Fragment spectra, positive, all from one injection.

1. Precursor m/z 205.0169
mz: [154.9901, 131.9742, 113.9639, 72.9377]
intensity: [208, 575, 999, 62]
Likely inorganic or metal-containing ion. It comes off at 13.3 min.

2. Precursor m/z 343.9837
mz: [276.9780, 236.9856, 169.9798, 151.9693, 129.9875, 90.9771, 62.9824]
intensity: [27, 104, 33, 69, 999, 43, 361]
Likely inorganic or metal-containing ion. It comes off at 13.3 min.

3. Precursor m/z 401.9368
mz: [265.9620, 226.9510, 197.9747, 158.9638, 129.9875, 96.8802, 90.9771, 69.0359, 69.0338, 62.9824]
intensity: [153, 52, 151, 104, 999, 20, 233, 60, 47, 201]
Likely inorganic or metal-containing ion. It comes off at 13.3 min.

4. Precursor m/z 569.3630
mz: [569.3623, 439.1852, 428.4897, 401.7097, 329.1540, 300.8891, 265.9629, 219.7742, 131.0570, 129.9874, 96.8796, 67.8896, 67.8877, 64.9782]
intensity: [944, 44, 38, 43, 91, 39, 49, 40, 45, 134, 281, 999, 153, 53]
The ion is C30H58KO5S+. This ion alone may not settle the call. Much of the strong signal is not assigned to this ion. It comes off at 13.4 min.

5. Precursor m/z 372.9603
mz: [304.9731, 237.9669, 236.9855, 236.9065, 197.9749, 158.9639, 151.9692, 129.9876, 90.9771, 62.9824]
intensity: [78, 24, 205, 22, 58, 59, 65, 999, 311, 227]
Likely inorganic or metal-containing ion. It comes off at 13.1 min.

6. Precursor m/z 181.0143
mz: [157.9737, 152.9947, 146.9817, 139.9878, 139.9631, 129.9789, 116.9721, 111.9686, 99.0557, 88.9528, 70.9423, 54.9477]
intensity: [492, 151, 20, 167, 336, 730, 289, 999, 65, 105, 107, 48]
Likely inorganic or metal-containing ion. It comes off at 13.2 min.

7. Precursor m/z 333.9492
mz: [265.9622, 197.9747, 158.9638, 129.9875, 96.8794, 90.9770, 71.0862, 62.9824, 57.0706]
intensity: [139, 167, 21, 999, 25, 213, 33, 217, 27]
Likely inorganic or metal-containing ion. It comes off at 13.3 min.

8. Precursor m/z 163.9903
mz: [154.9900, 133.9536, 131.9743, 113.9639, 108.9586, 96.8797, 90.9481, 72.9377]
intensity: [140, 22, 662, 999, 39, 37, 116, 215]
Likely inorganic or metal-containing ion. It comes off at 13.1 min.

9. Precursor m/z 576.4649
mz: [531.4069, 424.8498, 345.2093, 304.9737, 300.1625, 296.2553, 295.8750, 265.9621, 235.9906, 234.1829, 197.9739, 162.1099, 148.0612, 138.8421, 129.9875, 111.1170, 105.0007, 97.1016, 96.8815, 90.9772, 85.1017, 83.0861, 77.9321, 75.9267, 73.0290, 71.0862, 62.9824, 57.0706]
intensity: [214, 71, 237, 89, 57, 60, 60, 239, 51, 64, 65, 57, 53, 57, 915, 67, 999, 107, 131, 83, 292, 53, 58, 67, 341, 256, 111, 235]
annotation: [null, null, null, null, "C15H26NO3S+", null, null, null, null, null, null, null, null, null, null, "C8H15+", "C3H5O2S+", "C7H13+", null, null, "C6H13+", "C6H11+", null, null, "C3H5O2+", "C5H11+", null, "C4H9+"]
Best ion formula, uncertain: C32H66NO5S+. This spectrum alone may not be enough to confirm it. It comes off at 13.3 min.

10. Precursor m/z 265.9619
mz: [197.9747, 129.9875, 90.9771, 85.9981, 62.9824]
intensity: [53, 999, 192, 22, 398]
Likely inorganic or metal-containing ion. It comes off at 13.0 min.

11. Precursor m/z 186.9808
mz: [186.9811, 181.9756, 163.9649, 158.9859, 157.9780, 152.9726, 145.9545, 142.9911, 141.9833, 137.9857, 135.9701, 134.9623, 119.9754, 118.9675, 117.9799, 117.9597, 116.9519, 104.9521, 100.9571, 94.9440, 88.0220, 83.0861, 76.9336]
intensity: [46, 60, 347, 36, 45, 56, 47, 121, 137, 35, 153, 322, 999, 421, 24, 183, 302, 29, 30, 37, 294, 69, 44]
Likely inorganic or metal-containing ion. It comes off at 12.9 min.

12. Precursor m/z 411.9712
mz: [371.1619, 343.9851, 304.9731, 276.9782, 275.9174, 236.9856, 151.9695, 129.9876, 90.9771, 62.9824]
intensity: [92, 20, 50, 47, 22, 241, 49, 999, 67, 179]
Likely inorganic or metal-containing ion. It comes off at 12.9 min.

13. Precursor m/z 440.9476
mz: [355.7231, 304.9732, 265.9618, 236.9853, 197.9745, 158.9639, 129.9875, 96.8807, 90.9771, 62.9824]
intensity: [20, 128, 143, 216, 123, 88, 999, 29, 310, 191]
Likely inorganic or metal-containing ion. It comes off at 12.8 min.

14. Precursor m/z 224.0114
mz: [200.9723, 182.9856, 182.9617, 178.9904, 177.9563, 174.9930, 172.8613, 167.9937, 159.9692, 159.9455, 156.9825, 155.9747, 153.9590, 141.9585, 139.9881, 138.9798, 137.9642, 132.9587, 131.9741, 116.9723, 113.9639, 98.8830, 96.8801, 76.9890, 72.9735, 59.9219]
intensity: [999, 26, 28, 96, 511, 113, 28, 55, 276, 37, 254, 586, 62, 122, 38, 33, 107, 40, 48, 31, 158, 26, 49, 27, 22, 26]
Likely inorganic or metal-containing ion. It comes off at 13.1 min.

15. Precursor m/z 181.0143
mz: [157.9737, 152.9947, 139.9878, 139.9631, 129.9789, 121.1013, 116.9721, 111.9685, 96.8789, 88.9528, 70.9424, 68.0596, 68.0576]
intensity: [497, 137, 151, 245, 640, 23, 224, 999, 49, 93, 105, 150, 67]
Likely inorganic or metal-containing ion. It comes off at 12.8 min.

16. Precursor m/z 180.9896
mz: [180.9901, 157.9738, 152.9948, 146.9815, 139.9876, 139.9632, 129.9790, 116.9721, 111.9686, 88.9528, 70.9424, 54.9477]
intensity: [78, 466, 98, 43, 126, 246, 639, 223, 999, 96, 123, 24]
Likely inorganic or metal-containing ion. It comes off at 13.1 min.

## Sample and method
Source given for the study: environmental samples
Study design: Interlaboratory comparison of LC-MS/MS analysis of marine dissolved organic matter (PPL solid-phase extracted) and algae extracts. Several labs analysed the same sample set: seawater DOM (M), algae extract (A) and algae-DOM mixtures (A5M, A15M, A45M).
Extract: PPL solid-phase extraction
Method: laboratory 9
Material: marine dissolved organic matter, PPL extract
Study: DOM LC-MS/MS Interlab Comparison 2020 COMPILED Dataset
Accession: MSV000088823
